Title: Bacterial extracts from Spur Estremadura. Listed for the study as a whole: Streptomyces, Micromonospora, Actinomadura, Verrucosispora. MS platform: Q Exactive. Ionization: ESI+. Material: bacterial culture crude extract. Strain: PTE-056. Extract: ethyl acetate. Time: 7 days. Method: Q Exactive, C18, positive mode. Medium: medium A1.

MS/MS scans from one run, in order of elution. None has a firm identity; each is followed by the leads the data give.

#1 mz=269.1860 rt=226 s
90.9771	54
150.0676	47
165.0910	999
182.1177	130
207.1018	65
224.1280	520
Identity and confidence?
Ion C14H25N2O3+, likely [M+NH4]+ of C14H21NO3; structure open. Likely class: Phenols. This scan alone may not settle the call. Estimated probability 0.84.
Assigned peaks: 165.0910: C10H13O2+; 182.1177: C10H16NO2+; 224.1280: C12H18NO3+
Structure candidates for C14H21NO3 [M+NH4]+, most likely first: CCCCC(=O)NCCc1ccc(O)c(OC)c1 (in silico): 11%; something else: 89%

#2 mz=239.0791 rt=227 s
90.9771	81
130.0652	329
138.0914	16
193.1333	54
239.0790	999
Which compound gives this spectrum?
Tentatively N-Acetyl-beta-oxotryptamine, CC(=O)NCC(=O)c1c[nH]c2ccccc12 (C12H12N2O2, [M+Na]+). This ion alone may not settle the call. Estimated probability 0.66.
Assigned peaks: 130.0652: C9H8N+; 239.0790: C12H12N2NaO2+ (precursor)

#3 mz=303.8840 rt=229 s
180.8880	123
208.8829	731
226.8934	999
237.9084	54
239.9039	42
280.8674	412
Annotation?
Reads as inorganic or metal-containing ion. Estimated probability 0.80.

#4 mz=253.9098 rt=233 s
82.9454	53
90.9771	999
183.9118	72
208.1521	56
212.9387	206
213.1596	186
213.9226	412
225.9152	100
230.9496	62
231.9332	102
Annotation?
Reads as inorganic or metal-containing ion. Estimated probability 0.80.

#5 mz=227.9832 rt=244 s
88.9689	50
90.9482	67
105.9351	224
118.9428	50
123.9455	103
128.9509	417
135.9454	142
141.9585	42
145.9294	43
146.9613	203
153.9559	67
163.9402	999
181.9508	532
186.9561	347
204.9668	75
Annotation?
Reads as inorganic or metal-containing ion. Estimated probability 0.80.

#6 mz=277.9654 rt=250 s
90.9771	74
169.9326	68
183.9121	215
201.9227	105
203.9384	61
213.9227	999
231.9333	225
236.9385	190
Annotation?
Reads as inorganic or metal-containing ion. Estimated probability 0.80.

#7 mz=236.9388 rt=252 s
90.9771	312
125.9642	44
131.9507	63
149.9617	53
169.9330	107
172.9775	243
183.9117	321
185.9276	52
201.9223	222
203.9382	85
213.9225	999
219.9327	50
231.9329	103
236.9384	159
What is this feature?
Reads as inorganic or metal-containing ion. Estimated probability 0.80.

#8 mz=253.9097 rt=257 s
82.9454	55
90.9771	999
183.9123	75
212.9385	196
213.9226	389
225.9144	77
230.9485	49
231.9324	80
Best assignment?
Reads as inorganic or metal-containing ion. Estimated probability 0.80.

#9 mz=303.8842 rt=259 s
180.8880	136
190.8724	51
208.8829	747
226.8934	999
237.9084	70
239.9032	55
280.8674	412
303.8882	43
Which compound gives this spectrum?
Reads as inorganic or metal-containing ion. Estimated probability 0.80.

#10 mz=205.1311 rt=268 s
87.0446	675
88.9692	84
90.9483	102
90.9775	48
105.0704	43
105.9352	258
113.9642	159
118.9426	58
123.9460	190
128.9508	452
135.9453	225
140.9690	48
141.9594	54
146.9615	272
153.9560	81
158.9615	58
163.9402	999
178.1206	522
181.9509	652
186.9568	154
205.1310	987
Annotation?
Reads as inorganic or metal-containing ion. This scan alone may not settle the call. Estimated probability 0.78.

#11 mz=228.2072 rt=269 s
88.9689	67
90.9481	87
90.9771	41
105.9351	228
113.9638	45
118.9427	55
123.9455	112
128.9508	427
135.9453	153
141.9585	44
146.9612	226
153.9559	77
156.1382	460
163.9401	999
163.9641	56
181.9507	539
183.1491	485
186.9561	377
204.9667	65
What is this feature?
Reads as inorganic or metal-containing ion. Estimated probability 0.80.

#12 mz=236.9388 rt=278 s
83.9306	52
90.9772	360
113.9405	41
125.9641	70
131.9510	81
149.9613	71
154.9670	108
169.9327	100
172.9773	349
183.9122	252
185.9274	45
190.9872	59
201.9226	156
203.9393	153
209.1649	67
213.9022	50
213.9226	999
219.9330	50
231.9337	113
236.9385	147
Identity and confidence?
Reads as inorganic or metal-containing ion. Estimated probability 0.80.

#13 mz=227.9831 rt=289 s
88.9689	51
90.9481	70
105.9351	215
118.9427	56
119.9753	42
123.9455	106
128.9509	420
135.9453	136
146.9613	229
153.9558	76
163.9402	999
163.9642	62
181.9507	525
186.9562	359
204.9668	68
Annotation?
Reads as inorganic or metal-containing ion. Estimated probability 0.80.

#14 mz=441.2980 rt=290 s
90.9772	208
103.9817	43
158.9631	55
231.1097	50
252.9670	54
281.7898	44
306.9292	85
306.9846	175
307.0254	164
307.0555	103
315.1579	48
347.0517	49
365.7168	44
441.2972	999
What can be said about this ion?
Best ion formula, uncertain: C26H42NaO4+. This scan alone may not settle the call.

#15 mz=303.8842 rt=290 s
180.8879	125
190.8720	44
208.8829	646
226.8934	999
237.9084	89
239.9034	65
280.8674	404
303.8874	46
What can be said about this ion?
Reads as inorganic or metal-containing ion. Estimated probability 0.80.

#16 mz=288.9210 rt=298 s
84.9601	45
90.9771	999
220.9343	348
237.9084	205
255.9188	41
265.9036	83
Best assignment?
Reads as inorganic or metal-containing ion. Estimated probability 0.80.

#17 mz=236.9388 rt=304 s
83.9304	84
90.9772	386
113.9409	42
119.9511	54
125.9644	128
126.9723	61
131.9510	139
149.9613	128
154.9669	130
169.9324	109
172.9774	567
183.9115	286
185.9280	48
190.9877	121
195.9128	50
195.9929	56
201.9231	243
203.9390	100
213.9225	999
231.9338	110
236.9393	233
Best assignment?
Reads as inorganic or metal-containing ion. Estimated probability 0.80.

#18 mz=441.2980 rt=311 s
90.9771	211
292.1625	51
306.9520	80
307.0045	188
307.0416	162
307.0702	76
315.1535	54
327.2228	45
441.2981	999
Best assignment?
Best ion formula, uncertain: C26H42NaO4+. This scan alone may not settle the call.

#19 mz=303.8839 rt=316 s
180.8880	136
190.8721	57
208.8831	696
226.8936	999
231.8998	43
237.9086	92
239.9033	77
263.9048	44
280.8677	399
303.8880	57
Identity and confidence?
Reads as inorganic or metal-containing ion. Estimated probability 0.80.
